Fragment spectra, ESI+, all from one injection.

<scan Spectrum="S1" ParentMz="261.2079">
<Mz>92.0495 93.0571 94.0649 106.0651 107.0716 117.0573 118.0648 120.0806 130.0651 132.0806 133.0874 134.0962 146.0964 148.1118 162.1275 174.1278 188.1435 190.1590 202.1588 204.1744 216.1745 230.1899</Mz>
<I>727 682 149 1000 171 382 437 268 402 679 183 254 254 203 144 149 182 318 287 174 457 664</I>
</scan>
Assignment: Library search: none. Formula: undetermined. Low-mass fragments fit 118.0648 C8H8N+, 106.0651 C7H8N+, 94.0649 C6H8N+, 92.0495 C6H6N+. Observed at 6.8 min.

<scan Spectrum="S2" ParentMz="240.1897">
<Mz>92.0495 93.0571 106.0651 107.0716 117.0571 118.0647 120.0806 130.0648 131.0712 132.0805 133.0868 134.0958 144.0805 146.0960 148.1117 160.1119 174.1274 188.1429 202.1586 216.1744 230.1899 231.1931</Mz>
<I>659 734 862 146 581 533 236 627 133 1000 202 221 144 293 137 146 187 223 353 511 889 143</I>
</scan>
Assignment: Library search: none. Formula: undetermined. Observed at 7.0 min.

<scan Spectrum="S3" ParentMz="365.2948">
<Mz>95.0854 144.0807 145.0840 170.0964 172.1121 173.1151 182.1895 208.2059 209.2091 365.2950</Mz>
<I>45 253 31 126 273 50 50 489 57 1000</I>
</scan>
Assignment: Likely formula C25H36N2 ([M+H]+, ion C25H37N2+). Observed at 6.2 min.

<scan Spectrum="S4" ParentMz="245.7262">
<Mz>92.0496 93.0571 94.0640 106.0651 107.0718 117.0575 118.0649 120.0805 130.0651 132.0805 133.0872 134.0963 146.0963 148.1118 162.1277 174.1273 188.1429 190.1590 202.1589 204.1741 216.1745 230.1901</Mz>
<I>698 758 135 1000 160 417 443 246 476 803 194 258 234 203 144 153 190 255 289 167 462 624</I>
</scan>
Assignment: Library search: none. Formula: undetermined. Observed at 6.9 min.

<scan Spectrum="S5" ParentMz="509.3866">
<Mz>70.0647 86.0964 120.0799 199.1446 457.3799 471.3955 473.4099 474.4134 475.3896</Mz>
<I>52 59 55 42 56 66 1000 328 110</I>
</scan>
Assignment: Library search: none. Formula: undetermined. Losses from the precursor: HCl to 473.4099. Low-mass fragments fit 86.0964 C5H12N+, 70.0647 C4H8N+. Observed at 5.8 min.

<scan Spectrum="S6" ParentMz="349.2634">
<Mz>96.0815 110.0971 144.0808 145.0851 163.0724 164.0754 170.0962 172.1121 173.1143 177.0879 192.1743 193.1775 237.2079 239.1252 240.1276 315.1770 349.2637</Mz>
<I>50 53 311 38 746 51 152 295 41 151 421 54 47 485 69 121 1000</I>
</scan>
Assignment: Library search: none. Formula: undetermined. Low-mass fragments fit 170.0962 C12H12N+, 110.0971 C7H12N+, 96.0815 C6H10N+. Observed at 5.9 min.

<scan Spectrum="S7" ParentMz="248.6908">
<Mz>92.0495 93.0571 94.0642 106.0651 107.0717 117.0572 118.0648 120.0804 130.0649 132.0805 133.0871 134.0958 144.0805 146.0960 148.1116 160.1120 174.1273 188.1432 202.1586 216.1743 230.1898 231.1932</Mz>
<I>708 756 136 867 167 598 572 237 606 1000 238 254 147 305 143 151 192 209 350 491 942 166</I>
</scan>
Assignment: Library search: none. Formula: undetermined. Observed at 7.0 min.

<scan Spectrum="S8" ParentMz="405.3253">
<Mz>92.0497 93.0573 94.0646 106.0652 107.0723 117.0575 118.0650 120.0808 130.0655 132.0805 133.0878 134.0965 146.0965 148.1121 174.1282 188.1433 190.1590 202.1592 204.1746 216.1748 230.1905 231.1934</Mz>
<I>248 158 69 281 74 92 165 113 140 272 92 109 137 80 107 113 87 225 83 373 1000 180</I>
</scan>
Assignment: Ion formula probably C28H41N2+. Observed at 6.9 min.

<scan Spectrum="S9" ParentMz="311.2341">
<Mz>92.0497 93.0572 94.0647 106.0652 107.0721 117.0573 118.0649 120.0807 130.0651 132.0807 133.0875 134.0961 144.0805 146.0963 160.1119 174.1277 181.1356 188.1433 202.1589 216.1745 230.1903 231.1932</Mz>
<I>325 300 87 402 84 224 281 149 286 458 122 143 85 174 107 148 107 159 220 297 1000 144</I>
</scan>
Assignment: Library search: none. Formula candidates: C17H31N2O3+, score 0.09. Low-mass fragments fit 106.0652 C7H8N+, 94.0647 C6H8N+, 92.0497 C6H6N+. Observed at 7.1 min.

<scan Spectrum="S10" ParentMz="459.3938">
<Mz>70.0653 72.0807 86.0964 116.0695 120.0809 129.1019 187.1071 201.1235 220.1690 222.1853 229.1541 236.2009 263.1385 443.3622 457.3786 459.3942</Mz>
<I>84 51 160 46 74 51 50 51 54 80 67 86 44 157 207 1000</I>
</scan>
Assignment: Likely formula C29H50N2O2 ([M+H]+, ion C29H51N2O2+). Observed at 5.3 min.
Possible structures for C29H50N2O2 [M+H]+ (probability): 0.08 CC1CN2C3CCCCCC4OC5C(CCCCCC(C1=O)C2CCC3)CCCN5CC4C (in silico) | 0.06 CC12CC(N3CCCCC3)C(O)CC1CCC1C2CCC2(C)C(O)C(N3CCCCC3)CC12 | 0.03 CC1CN2CCCC3CCCCCCC4CCN5CCCC(=C5O4)CCCCCCC1OC32 (in silico) | 0.83 other

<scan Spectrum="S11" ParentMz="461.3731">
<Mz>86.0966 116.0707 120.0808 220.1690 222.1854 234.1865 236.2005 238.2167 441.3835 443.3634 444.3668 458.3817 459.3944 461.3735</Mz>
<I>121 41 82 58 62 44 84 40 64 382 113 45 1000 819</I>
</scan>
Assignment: Likely formula C28H48N2O3 ([M+H]+, ion C28H49N2O3+). Observed at 5.4 min.

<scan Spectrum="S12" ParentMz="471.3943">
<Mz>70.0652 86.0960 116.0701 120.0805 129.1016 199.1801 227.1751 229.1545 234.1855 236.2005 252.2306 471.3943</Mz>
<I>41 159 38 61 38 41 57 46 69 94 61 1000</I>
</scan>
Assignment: The ion at 236.2005 would be the monomer if this is a proton-bound dimer. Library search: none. Formula candidates: C30H51N2O2+, score 0.66. If right, neutral C30H50N2O2, [M+H]+. Low-mass fragments fit 116.0701 C5H10NO2+, 86.0960 C5H12N+, 70.0652 C4H8N+. Observed at 5.4 min.

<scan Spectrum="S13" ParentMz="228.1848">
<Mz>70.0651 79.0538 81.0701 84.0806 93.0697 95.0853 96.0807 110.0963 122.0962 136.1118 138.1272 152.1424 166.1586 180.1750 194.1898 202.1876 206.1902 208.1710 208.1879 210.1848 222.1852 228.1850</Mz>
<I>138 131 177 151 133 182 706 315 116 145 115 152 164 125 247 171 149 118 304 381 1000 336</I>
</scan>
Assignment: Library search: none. Formula: undetermined. Low-mass fragments fit 166.1586 C11H20N+. Observed at 5.4 min.

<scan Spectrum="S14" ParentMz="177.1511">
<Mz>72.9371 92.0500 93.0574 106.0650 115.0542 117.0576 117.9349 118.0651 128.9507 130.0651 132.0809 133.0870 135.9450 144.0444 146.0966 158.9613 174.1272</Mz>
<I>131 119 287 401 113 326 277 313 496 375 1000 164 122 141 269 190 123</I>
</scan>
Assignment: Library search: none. Formula: undetermined. Low-mass fragments fit 106.0650 C7H8N+. Observed at 6.6 min.

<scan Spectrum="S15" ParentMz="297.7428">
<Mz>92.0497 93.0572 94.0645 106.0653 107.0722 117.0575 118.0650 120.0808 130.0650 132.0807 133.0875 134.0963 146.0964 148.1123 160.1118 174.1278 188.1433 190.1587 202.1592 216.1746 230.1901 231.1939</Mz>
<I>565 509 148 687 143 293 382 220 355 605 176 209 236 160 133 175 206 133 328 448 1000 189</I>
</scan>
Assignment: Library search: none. Formula: undetermined. Low-mass fragments fit 92.0497 C6H6N+. Observed at 6.9 min.

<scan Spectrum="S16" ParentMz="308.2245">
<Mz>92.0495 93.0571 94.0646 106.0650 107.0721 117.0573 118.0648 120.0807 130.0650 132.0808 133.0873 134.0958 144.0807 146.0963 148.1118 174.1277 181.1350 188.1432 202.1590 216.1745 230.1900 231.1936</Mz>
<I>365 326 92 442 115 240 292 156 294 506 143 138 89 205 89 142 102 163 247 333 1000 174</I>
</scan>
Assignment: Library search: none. Formula: undetermined. Low-mass fragments fit 106.0650 C7H8N+, 94.0646 C6H8N+, 92.0495 C6H6N+. Observed at 7.0 min.

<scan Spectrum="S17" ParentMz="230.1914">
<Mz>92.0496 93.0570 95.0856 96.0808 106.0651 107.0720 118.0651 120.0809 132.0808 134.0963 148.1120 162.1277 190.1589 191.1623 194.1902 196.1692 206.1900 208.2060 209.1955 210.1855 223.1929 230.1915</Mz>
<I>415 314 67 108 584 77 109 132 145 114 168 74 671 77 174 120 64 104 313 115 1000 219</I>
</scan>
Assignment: The ion is C16H24N+. Observed at 6.6 min.

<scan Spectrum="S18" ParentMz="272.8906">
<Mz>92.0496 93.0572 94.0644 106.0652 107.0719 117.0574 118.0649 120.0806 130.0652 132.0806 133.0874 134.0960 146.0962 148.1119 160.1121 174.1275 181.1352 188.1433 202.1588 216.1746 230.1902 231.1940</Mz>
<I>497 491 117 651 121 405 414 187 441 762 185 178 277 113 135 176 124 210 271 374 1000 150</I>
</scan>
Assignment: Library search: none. Formula: undetermined. Observed at 7.1 min.

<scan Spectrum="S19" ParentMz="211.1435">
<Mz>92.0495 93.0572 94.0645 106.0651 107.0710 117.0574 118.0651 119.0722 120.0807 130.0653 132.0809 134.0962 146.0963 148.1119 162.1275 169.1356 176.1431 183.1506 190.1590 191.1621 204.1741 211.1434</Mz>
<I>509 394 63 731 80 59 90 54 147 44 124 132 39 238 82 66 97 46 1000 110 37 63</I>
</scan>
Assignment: Likely formula C11H18N2O2 ([M+H]+, ion C11H19N2O2+). Observed at 6.6 min.

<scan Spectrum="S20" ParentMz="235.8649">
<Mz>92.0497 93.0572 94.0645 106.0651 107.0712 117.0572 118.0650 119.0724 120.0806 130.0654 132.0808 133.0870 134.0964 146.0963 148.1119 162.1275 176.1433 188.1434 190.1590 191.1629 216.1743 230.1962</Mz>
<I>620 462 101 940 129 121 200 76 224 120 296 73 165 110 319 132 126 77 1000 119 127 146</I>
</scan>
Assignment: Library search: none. Formula: undetermined. Observed at 6.6 min.

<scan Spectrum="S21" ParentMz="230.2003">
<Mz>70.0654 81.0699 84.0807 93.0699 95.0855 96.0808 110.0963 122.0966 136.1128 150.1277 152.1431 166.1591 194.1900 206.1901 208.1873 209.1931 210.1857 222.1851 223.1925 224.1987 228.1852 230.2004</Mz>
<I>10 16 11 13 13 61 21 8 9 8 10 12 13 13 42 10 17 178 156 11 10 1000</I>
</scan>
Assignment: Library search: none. Formula: undetermined. Observed at 5.3 min.

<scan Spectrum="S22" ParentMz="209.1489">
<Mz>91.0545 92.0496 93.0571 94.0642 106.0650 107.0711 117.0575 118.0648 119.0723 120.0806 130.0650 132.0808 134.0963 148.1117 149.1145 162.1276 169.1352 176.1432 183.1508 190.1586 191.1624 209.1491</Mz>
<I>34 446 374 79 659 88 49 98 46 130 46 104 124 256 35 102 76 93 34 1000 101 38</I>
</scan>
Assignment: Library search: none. Formula: undetermined. Observed at 6.4 min.

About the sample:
Organism or sample type: Xestospongia (sponge)
This injection: material: frozen sponge tissue; setting: Solomon Islands; method: C18 reversed phase, positive ESI, Bruker ImpactII Qq-TOF; extract: dichloromethane-methanol (1:1)
Title: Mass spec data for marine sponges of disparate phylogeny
